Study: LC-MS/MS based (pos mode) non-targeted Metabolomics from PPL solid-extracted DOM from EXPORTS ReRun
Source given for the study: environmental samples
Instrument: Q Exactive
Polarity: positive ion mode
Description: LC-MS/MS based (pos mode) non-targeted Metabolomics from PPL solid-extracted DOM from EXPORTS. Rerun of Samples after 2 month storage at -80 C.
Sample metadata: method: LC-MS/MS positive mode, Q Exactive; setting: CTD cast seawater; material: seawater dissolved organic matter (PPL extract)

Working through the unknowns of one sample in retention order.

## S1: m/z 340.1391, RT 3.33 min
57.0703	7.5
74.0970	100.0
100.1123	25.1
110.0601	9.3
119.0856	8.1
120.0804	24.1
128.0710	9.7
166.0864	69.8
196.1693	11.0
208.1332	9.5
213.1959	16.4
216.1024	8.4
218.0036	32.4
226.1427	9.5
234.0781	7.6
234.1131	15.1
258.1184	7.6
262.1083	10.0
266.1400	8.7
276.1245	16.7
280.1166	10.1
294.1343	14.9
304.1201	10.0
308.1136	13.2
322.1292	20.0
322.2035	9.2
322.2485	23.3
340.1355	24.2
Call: Ion C16H22NO7+, likely [M+H]+ of C16H21NO7; structure open.
Annotated peaks: 57.0703: C4H9+; 74.0970: C4H12N+; 100.1123: C6H14N+; 110.0601: C6H8NO+; 119.0856: C9H11+; 120.0804: C8H10N+; 128.0710: C6H10NO2+; 166.0864: C9H12NO2+ (loss of C7H10O5); 208.1332: C12H18NO2+ (loss of C4H4O5); 216.1024: C13H14NO2+ (loss of C3H8O5); 234.1131: C13H16NO3+ (loss of C3H6O4); 262.1083: C14H16NO4+ (loss of C2H6O3); 266.1400: C14H20NO4+ (loss of C2H2O3); 276.1245: C15H18NO4+ (loss of CH2O2 + H2O); 294.1343: C15H20NO5+ (loss of CH2O2); 308.1136: C15H18NO6+ (loss of CH4O); 322.1292: C16H20NO6+ (loss of H2O)
Possible structures for C16H21NO7 [M+H]+ (probability): 11% O=C(O)C(Cc1ccccc1)NC(=O)C1(O)CC(O)C(O)C(O)C1 (in silico); 89% none of these

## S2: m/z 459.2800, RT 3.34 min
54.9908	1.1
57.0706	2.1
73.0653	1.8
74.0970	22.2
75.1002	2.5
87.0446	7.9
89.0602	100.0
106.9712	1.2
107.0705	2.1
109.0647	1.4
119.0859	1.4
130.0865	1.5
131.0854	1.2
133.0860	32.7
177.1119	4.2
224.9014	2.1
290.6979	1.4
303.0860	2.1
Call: [M+H]+ of C20H42O11, probably decaethylene glycol, OCCOCCOCCOCCOCCOCCOCCOCCOCCOCCO.
Annotated peaks: 87.0446: C4H7O2+; 89.0602: C4H9O2+; 133.0860: C6H13O3+; 177.1119: C8H17O4+
Possible structures for C20H42O11 [M+H]+ (probability): 89% decaethylene glycol, OCCOCCOCCOCCOCCOCCOCCOCCOCCOCCO; 11% none of these

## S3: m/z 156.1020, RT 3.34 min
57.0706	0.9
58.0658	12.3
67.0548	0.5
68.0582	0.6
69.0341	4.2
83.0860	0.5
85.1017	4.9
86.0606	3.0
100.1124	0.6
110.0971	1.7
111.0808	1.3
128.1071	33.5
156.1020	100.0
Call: Ion C8H14NO2+, likely [M+H]+ of C8H13NO2; structure open.
Annotated peaks: 58.0658: C3H8N+ (loss of C5H6O2); 69.0341: C4H5O+ (loss of C4H9NO); 85.1017: C6H13+ (loss of C2HNO2); 86.0606: C4H8NO+ (loss of C4H6O); 110.0971: C7H12N+ (loss of CH2O2); 128.1071: C7H14NO+ (loss of CO); 156.1020: C8H14NO2+ precursor
Possible structures for C8H13NO2 [M+H]+ (probability): 12% 3,3,4,4-tetramethylpyrrolidine-2,5-dione, CC1(C)C(=O)NC(=O)C1(C)C; 3% 3-methyl-4-propan-2-ylpyrrolidine-2,5-dione, CC(C)C1C(=O)NC(=O)C1C; 85% none of these

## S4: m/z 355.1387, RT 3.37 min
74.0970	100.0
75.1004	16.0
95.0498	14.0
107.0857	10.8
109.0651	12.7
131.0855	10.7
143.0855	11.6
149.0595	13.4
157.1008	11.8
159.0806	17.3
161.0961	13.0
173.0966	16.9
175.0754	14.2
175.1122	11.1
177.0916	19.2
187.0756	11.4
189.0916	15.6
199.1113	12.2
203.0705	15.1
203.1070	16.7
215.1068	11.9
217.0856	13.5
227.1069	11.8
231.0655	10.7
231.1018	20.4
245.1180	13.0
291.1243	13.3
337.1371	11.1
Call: Ion C17H23O8+, likely [M+H]+ of C17H22O8; structure open.
Annotated peaks: 95.0498: C6H7O+; 107.0857: C8H11+; 109.0651: C7H9O+; 131.0855: C10H11+; 143.0855: C11H11+; 149.0595: C9H9O2+; 157.1008: C12H13+ (loss of C5H10O8); 159.0806: C11H11O+ (loss of C6H12O7); 161.0961: C11H13O+ (loss of C6H10O7); 173.0966: C12H13O+ (loss of C5H10O7); 175.0754: C11H11O2+ (loss of C6H12O6); 175.1122: C12H15O+ (loss of C5H8O7); 177.0916: C11H13O2+ (loss of C6H10O6); 187.0756: C12H11O2+ (loss of C5H12O6); 189.0916: C12H13O2+ (loss of C5H10O6); 203.0705: C12H11O3+ (loss of C5H12O5); 203.1070: C13H15O2+ (loss of C4H8O6); 215.1068: C14H15O2+ (loss of C3H8O6); 227.1069: C15H15O2+ (loss of C2H8O6); 231.1018: C14H15O3+ (loss of C3H8O5); 245.1180: C15H17O3+ (loss of C2H6O5); 291.1243: C16H19O5+ (loss of CH2O2 + H2O)

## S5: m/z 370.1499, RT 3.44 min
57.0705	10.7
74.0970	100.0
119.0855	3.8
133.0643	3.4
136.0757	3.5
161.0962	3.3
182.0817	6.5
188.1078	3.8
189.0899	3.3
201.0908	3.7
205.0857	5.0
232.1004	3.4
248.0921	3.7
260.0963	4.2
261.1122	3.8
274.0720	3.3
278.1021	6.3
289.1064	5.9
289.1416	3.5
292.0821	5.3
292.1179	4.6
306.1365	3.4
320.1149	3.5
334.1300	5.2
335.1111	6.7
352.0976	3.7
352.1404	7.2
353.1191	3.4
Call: Best ion formula, uncertain: C17H24NO8+.
Annotated peaks: 57.0705: C4H9+; 74.0970: C4H12N+; 182.0817: C9H12NO3+ (loss of C8H12O5); 205.0857: C12H13O3+ (loss of C5H11NO5); 292.0821: C14H14NO6+ (loss of C3H10O2); 334.1300: C17H20NO6+ (loss of 2 H2O); 352.1404: C17H22NO7+ (loss of H2O)

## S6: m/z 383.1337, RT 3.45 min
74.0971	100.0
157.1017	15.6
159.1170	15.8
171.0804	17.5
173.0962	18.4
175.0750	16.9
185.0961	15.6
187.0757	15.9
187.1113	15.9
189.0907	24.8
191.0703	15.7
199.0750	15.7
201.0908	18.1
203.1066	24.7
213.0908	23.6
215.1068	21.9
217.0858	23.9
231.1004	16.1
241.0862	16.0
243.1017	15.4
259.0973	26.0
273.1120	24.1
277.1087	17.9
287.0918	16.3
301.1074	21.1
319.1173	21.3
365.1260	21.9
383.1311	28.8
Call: Ion C18H23O9+, likely [M+H]+ of C18H22O9; structure open.
Annotated peaks: 157.1017: C12H13+; 159.1170: C12H15+; 171.0804: C12H11O+; 173.0962: C12H13O+; 175.0750: C11H11O2+; 185.0961: C13H13O+ (loss of C5H10O8); 187.0757: C12H11O2+ (loss of C6H12O7); 189.0907: C12H13O2+ (loss of C6H10O7); 191.0703: C11H11O3+ (loss of C7H12O6); 201.0908: C13H13O2+ (loss of C5H10O7); 203.1066: C13H15O2+ (loss of C5H8O7); 213.0908: C14H13O2+ (loss of C4H10O7); 215.1068: C14H15O2+ (loss of C4H8O7); 217.0858: C13H13O3+ (loss of C5H10O6); 241.0862: C15H13O3+ (loss of C3H10O6); 243.1017: C15H15O3+ (loss of C3H8O6); 259.0973: C15H15O4+ (loss of C3H8O5); 277.1087: C15H17O5+ (loss of C3H6O4); 287.0918: C16H15O5+ (loss of C2H8O4); 301.1074: C17H17O5+ (loss of CH6O4); 383.1311: C18H23O9+ precursor

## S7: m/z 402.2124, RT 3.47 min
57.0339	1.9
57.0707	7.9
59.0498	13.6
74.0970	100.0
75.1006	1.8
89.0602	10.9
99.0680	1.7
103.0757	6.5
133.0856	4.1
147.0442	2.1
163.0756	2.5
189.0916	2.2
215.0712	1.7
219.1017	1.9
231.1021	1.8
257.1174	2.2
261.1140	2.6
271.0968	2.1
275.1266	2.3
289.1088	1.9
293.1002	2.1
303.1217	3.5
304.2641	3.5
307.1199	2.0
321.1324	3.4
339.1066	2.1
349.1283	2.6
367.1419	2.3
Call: Tentative formulas, best first: C19H32NO8+ (58% of fragment height). Under C19H32NO8+: assigned ions: 133.0856 C6H13O3+, 103.0757 C5H11O2+, 89.0602 C4H9O2+, 59.0498 C3H7O+, 57.0707 C4H9+. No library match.

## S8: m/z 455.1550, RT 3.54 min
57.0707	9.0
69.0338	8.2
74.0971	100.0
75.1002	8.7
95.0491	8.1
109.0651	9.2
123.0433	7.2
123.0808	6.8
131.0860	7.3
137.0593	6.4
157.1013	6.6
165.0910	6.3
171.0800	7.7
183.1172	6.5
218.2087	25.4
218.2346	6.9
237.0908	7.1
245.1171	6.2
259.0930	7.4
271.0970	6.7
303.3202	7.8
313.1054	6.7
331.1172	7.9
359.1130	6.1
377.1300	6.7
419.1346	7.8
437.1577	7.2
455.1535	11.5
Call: By mass alone: 157.1013 C12H13+, 131.0860 C10H11+, 123.0808 C8H11O+, 109.0651 C7H9O+, 95.0491 C6H7O+, 74.0971 C4H12N+, 69.0338 C4H5O+. Formula: undetermined. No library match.

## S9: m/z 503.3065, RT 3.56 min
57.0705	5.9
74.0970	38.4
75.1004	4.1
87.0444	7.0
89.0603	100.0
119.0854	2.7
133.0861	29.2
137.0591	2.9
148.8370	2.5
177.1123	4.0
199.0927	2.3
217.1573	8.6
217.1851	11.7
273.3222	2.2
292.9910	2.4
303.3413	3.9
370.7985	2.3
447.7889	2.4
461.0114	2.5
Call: [M+H]+ of C22H46O12; best candidate, uncertain: undecaethylene glycol, OCCOCCOCCOCCOCCOCCOCCOCCOCCOCCOCCO. Another ion of the same compound would help confirm this.
Annotated peaks: 57.0705: C4H9+; 87.0444: C4H7O2+; 89.0603: C4H9O2+; 133.0861: C6H13O3+; 177.1123: C8H17O4+

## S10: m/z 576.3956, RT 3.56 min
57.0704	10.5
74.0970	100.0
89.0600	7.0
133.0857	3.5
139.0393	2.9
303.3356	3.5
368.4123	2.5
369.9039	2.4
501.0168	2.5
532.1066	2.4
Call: By mass alone: 89.0600 C4H9O2+, 74.0970 C4H12N+, 57.0704 C4H9+. Formula: undetermined. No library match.

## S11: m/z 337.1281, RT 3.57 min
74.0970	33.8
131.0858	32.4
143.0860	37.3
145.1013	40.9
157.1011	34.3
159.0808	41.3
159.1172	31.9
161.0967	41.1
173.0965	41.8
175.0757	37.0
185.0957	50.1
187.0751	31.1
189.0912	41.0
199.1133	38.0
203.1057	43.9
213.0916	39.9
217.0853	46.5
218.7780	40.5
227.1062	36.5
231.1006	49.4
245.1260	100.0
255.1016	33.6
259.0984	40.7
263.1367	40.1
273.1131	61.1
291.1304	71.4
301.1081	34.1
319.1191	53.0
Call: Losses from the precursor: H2O to 319.1191, CH2O2 + H2O to 273.1131, C6H10O5 to 175.0757, C6H8O6 to 161.0967. By mass alone: 159.1172 C12H15+, 145.1013 C11H13+, 143.0860 C11H11+, 131.0858 C10H11+, 74.0970 C4H12N+. Formula: undetermined. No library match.

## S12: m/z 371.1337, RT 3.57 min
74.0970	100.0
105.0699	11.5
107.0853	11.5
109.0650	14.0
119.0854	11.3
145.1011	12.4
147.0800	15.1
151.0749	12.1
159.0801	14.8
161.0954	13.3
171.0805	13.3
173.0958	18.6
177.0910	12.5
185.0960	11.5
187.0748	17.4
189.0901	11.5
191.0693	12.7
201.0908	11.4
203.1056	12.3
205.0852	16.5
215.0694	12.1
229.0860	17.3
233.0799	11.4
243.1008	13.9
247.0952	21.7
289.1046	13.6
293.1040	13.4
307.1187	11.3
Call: Ion C17H23O9+, likely [M+H]+ of C17H22O9; structure open. This scan alone may not settle the call.
Annotated peaks: 105.0699: C8H9+; 107.0853: C8H11+; 109.0650: C7H9O+; 119.0854: C9H11+; 145.1011: C11H13+; 147.0800: C10H11O+; 151.0749: C9H11O2+; 159.0801: C11H11O+; 171.0805: C12H11O+; 173.0958: C12H13O+ (loss of C5H10O8); 177.0910: C11H13O2+ (loss of C6H10O7); 185.0960: C13H13O+ (loss of C4H10O8); 201.0908: C13H13O2+ (loss of C4H10O7); 229.0860: C14H13O3+ (loss of C3H10O6); 307.1187: C16H19O6+ (loss of CH2O2 + H2O)

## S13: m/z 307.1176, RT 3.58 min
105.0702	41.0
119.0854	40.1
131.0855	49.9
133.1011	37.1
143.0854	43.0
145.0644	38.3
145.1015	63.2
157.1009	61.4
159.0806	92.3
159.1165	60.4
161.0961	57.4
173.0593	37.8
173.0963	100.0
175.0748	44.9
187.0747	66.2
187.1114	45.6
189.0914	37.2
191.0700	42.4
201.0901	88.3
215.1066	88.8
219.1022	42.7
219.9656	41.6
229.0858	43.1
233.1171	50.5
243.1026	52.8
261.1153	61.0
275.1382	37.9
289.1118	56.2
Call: Ion C16H19O6+, likely [M+H]+ of C16H18O6; structure open.
Annotated peaks: 105.0702: C8H9+; 119.0854: C9H11+ (loss of C7H8O6); 131.0855: C10H11+ (loss of C6H8O6); 133.1011: C10H13+ (loss of C6H6O6); 143.0854: C11H11+ (loss of C5H8O6); 145.0644: C10H9O+ (loss of C6H10O5); 145.1015: C11H13+ (loss of C5H6O6); 157.1009: C12H13+ (loss of C4H6O6); 159.0806: C11H11O+ (loss of C5H8O5); 159.1165: C12H15+ (loss of C4H4O6); 161.0961: C11H13O+ (loss of C5H6O5); 173.0593: C11H9O2+ (loss of C5H10O4); 173.0963: C12H13O+ (loss of C4H6O5); 187.1114: C13H15O+ (loss of C3H4O5); 189.0914: C12H13O2+ (loss of C4H6O4); 191.0700: C11H11O3+ (loss of C5H8O3); 215.1066: C14H15O2+ (loss of C2H4O4); 219.1022: C13H15O3+ (loss of C3H4O3); 229.0858: C14H13O3+ (loss of C2H6O3); 233.1171: C14H17O3+ (loss of C2H2O3); 243.1026: C15H15O3+ (loss of CH2O2 + H2O)

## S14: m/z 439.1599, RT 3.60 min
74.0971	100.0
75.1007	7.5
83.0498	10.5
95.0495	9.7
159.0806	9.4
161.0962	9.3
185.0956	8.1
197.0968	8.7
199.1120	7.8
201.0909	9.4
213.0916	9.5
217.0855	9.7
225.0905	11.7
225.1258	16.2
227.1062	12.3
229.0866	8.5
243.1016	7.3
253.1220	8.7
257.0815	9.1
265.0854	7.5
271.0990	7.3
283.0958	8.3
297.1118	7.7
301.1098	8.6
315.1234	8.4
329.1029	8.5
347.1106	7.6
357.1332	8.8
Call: Best ion formula, uncertain: C21H27O10+. Much of the strong signal is not assigned to this ion.

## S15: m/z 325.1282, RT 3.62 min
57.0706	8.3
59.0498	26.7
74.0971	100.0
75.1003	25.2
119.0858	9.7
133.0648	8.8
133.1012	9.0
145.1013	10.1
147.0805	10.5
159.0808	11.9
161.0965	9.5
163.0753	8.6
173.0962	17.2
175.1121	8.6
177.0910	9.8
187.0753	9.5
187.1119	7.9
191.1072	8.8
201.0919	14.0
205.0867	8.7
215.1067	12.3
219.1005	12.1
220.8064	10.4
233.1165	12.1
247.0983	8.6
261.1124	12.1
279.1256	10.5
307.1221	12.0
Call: Ion C16H21O7+, likely [M+H]+ of C16H20O7; structure open.

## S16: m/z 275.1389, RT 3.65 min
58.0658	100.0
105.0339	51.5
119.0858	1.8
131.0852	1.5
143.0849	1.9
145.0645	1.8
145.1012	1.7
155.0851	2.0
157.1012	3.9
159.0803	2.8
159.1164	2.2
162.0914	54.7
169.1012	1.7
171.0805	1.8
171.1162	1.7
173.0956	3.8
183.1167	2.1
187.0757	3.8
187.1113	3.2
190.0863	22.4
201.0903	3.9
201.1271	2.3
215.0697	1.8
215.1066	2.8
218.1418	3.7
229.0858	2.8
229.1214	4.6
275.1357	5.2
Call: Best ion formula, uncertain: C15H19N2O3+. Another ion of the same compound would help confirm this.
Annotated peaks: 58.0658: C3H8N+; 105.0339: C7H5O+ (loss of C8H14N2O2); 162.0914: C10H12NO+ (loss of C5H7NO2); 190.0863: C11H12NO2+ (loss of C4H7NO)

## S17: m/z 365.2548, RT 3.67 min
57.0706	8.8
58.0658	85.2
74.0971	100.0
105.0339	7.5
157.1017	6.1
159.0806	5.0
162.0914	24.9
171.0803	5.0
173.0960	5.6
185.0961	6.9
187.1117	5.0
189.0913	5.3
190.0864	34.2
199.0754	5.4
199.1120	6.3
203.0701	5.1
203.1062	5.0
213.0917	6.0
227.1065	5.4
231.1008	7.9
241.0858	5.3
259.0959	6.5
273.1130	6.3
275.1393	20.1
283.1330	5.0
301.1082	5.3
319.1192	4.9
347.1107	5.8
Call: By mass alone: 162.0914 C10H12NO+, 157.1017 C12H13+, 74.0971 C4H12N+. Formula: undetermined. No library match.

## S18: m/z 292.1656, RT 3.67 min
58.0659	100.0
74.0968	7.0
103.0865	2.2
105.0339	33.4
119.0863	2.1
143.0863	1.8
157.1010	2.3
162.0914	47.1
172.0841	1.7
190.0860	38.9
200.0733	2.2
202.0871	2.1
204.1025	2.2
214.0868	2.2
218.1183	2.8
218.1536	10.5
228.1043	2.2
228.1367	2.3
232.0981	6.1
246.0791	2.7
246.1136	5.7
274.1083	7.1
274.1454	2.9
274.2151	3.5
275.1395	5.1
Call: Best ion formula, uncertain: C15H22N3O3+.
Annotated peaks: 58.0659: C3H8N+; 74.0968: C4H12N+; 105.0339: C7H5O+ (loss of C8H17N3O2); 162.0914: C10H12NO+ (loss of C5H10N2O2); 190.0860: C11H12NO2+ (loss of C4H10N2O); 232.0981: C13H14NO3+ (loss of C2H8N2); 246.1136: C14H16NO3+ (loss of CH6N2); 275.1395: C15H19N2O3+ (loss of NH3)

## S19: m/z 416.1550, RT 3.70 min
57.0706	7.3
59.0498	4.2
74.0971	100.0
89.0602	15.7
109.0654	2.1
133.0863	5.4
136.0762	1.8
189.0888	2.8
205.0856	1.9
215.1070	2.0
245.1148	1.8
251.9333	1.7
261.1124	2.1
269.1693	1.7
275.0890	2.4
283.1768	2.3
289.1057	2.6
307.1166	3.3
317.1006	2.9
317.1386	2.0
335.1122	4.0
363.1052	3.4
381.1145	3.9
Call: Best ion formula, uncertain: C18H26NO10+. This scan alone may not settle the call.
Annotated peaks: 57.0706: C4H9+; 59.0498: C3H7O+; 89.0602: C4H9O2+; 133.0863: C6H13O3+
